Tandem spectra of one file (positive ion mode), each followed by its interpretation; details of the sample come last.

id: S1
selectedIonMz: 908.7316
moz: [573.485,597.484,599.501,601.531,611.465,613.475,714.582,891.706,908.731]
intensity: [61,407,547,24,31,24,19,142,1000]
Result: C57H98NO7+; most likely C57H94O7 as [M+NH4]+. No structure assigned. Class: Glycerolipids. Elutes at 9.4 min.
Assigned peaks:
  m/z 573.485 C37H65O4+
  m/z 597.484 C39H65O4+
  m/z 599.501 C39H67O4+
  m/z 601.531 C43H69O+
  m/z 611.465 C39H63O5+
  m/z 891.706 C57H95O7+ loss of NH3
  m/z 908.731 C57H98NO7+ precursor

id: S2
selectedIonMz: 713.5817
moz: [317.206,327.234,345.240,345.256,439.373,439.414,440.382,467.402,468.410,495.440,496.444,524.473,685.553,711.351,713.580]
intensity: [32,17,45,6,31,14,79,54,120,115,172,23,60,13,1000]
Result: Best ion formula, uncertain: C47H78NaO3+. Another ion of the same compound would help confirm this. Elutes at 9.4 min.

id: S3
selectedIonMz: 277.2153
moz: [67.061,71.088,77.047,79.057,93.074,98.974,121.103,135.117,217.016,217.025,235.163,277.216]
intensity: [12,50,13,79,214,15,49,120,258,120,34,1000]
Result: Best ion formula, uncertain: C18H29O2+. This scan alone may not settle the call. Elutes at 9.4 min.

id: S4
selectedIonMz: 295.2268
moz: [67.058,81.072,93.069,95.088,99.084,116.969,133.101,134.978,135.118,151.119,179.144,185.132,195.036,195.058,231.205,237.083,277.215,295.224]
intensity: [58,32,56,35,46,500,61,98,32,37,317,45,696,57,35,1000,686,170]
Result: Best ion formula, uncertain: C18H31O3+. Another ion of the same compound would help confirm this. Much of the strong signal is not assigned to this ion. Elutes at 9.4 min.

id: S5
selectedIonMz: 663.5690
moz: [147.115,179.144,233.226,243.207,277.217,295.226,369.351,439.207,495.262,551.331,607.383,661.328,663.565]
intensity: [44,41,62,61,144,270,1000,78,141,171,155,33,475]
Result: Best ion formula, uncertain: C45H75O3+. Another ion of the same compound would help confirm this. Elutes at 9.4 min.
Assigned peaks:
  m/z 179.144 C12H19O+
  m/z 233.226 C17H29+
  m/z 277.217 C18H29O2+
  m/z 295.226 C18H31O3+
  m/z 369.351 C27H45+
  m/z 663.565 C45H75O3+ precursor

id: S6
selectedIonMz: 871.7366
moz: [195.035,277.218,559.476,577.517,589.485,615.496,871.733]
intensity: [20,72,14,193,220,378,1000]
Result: Best ion formula, uncertain: C55H99O7+. Elutes at 9.5 min.
Assigned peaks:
  m/z 577.517 C37H69O4+
  m/z 589.485 C37H65O5+
  m/z 615.496 C39H67O5+
  m/z 871.733 C55H99O7+ precursor

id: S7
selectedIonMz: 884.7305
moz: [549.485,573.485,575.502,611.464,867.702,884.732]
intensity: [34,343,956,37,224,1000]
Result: Best ion formula, uncertain: C55H98NO7+. Elutes at 9.5 min.
Assigned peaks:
  m/z 573.485 C37H65O4+
  m/z 575.502 C37H67O4+
  m/z 884.732 C55H98NO7+ precursor

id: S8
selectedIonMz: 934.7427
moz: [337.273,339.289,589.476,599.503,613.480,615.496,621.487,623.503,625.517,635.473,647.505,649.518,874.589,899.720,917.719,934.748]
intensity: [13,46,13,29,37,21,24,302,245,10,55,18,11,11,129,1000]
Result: C59H100NO7+; most likely C59H96O7 as [M+NH4]+. No structure assigned. Class: Glycerolipids. Elutes at 9.6 min.
Assigned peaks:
  m/z 337.273 C21H37O3+
  m/z 339.289 C21H39O3+
  m/z 599.503 C39H67O4+
  m/z 613.480 C39H65O5+
  m/z 615.496 C39H67O5+
  m/z 621.487 C41H65O4+
  m/z 623.503 C41H67O4+
  m/z 625.517 C41H69O4+
  m/z 647.505 C43H67O4+
  m/z 649.518 C43H69O4+
  m/z 917.719 C59H97O7+ loss of NH3
  m/z 934.748 C59H100NO7+ precursor

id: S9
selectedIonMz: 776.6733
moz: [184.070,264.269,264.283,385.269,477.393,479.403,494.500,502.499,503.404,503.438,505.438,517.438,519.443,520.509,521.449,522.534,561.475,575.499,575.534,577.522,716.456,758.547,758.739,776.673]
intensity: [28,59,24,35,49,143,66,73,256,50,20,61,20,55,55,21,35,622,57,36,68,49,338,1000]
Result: The ion is C48H90NO6+. This scan alone may not settle the call. Elutes at 9.6 min.

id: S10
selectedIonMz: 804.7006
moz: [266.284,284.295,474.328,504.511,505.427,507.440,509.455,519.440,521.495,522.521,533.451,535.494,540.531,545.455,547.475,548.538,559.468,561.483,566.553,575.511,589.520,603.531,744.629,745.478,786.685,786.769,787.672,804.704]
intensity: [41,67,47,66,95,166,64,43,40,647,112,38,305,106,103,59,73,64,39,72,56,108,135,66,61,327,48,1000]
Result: The ion is C50H94NO6+. This scan alone may not settle the call. Elutes at 9.8 min.

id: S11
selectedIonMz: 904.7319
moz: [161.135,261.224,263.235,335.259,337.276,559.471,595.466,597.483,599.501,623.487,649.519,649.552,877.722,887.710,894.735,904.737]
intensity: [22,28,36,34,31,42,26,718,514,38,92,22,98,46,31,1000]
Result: Best ion formula, uncertain: C58H98NO6+. This scan alone may not settle the call. Elutes at 9.8 min.

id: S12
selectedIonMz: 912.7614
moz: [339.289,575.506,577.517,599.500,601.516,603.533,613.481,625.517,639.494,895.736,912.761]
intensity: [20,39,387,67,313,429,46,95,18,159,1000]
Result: Best ion formula, uncertain: C57H102NO7+. Elutes at 9.8 min.
Assigned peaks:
  m/z 339.289 C21H39O3+
  m/z 577.517 C37H69O4+
  m/z 601.516 C39H69O4+
  m/z 603.533 C39H71O4+
  m/z 613.481 C39H65O5+
  m/z 625.517 C41H69O4+
  m/z 895.736 C57H99O7+ loss of NH3
  m/z 912.761 C57H102NO7+ precursor

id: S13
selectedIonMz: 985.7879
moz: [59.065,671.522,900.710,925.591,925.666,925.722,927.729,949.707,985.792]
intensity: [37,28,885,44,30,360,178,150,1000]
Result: Best ion formula, uncertain: C63H105N2O6+. Another ion of the same compound would help confirm this. Elutes at 10.0 min.
Assigned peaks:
  m/z 900.710 C58H94NO6+ loss of C5H11N
  m/z 927.729 C60H97NO6+•
  m/z 985.792 C63H105N2O6+ precursor

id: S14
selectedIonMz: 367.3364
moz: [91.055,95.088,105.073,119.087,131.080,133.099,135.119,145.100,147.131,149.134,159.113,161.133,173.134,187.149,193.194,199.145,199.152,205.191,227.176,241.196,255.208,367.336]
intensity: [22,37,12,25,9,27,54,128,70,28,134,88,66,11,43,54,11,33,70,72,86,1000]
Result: Best ion formula, uncertain: C27H43+. Elutes at 10.5 min.

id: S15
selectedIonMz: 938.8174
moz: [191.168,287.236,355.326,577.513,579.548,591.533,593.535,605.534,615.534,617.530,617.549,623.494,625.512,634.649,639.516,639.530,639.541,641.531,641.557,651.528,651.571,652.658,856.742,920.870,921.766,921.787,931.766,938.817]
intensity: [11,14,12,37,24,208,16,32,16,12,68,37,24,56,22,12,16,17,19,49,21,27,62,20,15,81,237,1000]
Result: The ion is C60H108NO6+. Class: Glycerolipids. This scan alone may not settle the call. Elutes at 10.6 min.
Assigned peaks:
  m/z 287.236 C20H31O+
  m/z 579.548 C41H71O+
  m/z 591.533 C38H71O4+
  m/z 615.534 C40H71O4+
  m/z 617.549 C40H73O4+
  m/z 623.494 C40H65NO4+•
  m/z 634.649 C42H84NO2+
  m/z 651.571 C44H75O3+
  m/z 652.658 C42H86NO3+
  m/z 856.742 C54H98NO6+ loss of C6H10
  m/z 921.787 C60H105O6+ loss of NH3
  m/z 938.817 C60H108NO6+ precursor

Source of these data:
Species: Homo sapiens
Material: plasma
Method: QTOF positive mode
Study: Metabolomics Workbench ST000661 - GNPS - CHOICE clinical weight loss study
